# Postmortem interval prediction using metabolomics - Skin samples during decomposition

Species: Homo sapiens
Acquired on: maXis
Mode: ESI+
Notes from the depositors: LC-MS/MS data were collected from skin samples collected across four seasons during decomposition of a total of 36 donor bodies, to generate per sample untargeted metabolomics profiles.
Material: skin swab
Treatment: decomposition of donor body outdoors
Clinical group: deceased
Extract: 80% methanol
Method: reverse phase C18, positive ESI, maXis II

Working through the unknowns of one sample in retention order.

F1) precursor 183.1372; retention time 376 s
m/z 81.070 <0.07>[C6H9+] 85.063 <0.05> 85.100 <0.10>[C6H13+] 93.047 <0.05> 93.068 <0.09>[C7H9+] 95.087 <0.44>[C7H11+] 97.097 <0.09> 99.115 <0.07> 105.071 <0.08>[C8H9+] 109.086 <0.05> 109.102 <0.20>[C8H13+] 119.085 <0.08>[C9H11+] 123.080 <0.06>[C8H11O+] 123.115 <0.06> 127.080 <0.06> 147.115 <0.12>[C11H15+] 165.131 <0.25> 183.136 <1.00>[precursor]
Assignment: Ion C11H19O2+, likely [M+H]+ of C11H18O2; structure open.
Chance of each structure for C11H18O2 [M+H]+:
0.16 6-(3-hexenyl)tetrahydro-2H-pyran-2-one, CCC=CCCC1CCCC(=O)O1
0.84 something else

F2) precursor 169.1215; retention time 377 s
m/z 81.071 <0.03>[C6H9+] 83.085 <0.19>[C6H11+] 85.052 <0.05> 95.087 <0.14>[C7H11+] 97.104 <0.10> 99.080 <0.08>[C6H11O+] 101.022 <0.10> 107.067 <0.10> 109.101 <0.14>[C8H13+] 123.116 <0.45>[C9H15+] 124.122 <0.17> 133.087 <0.16> 169.122 <1.00>[precursor]
Assignment: Ion C10H17O2+, likely [M+H]+ of C10H16O2; structure open.
Chance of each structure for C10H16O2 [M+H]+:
0.06 1,2-campholide, CC12CCC(CC(=O)O1)C2(C)C
0.05 (2,6,6-trimethylcyclohexen-1-yl) formate, CC1=C(OC=O)C(C)(C)CCC1
0.04 1,4,6-trimethylcyclohex-3-ene-1-carboxylic acid, CC1=CCC(C)(C(=O)O)C(C)C1
0.85 something else

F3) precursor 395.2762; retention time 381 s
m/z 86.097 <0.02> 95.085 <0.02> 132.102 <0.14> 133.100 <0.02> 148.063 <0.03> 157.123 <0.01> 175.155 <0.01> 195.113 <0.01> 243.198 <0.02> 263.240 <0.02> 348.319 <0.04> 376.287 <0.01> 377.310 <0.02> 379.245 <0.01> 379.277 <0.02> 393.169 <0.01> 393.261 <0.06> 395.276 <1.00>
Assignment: By mass alone: 86.097 C5H12N+. Often a marker: 86.097 (leucine or isoleucine immonium); isomers are possible.

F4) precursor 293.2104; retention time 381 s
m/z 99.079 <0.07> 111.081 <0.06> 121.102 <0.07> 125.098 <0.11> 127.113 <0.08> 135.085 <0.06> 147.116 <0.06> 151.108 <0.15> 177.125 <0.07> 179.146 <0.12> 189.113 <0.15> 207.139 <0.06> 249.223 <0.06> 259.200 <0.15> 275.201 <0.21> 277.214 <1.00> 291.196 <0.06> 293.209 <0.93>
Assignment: Composition C18H29O3+; not identified further.

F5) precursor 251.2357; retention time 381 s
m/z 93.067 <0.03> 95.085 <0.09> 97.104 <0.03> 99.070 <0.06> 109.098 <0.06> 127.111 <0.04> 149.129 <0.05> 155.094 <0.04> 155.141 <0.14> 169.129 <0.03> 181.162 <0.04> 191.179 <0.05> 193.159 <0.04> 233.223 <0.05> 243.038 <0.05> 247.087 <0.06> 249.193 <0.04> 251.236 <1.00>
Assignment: Best ion formula, uncertain: C17H31O+.

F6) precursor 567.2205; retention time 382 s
m/z 140.106 <0.01> 163.070 <0.02> 184.140 <0.01> 228.207 <0.02> 228.230 <0.04> 233.079 <0.03> 260.214 <0.01> 293.213 <0.01>[C18H29O3+] 297.237 <0.02> 319.235 <0.01> 347.110 <0.15> 348.117 <0.04> 377.252 <0.01> 445.184 <0.08> 564.355 <0.02> 565.344 <0.04> 565.467 <0.01> 567.219 <1.00>[precursor]
Assignment: Ion C29H36NaO10+, likely [M+Na]+ of C29H36O10; structure open. This scan alone may not settle the call.

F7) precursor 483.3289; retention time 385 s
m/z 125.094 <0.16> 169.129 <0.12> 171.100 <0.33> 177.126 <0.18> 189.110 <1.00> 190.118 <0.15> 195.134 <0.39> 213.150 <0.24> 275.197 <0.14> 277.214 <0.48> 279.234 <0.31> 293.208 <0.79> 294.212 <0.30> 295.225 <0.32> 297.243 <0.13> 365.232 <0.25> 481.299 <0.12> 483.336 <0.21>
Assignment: Best ion formula, uncertain: C27H47O7+. The call may need more than this one scan.

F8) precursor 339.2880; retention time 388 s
m/z 95.085 <0.12>[C7H11+] 107.088 <0.07> 109.101 <0.12>[C8H13+] 121.099 <0.10> 137.130 <0.07> 141.131 <0.06> 149.130 <0.07> 151.111 <0.06>[C10H15O+] 155.143 <0.07>[C10H19O+] 179.179 <0.12>[C13H23+] 189.165 <0.06> 245.227 <0.56>[C18H29+] 246.231 <0.13> 263.236 <1.00>[C18H31O+] 264.237 <0.15> 321.281 <0.11>[C21H37O2+] 337.102 <0.57> 339.287 <0.13>[precursor]
Assignment: Probably FA 18:2 ester of propylene glycol, C21H38O3, as [M+H]+.
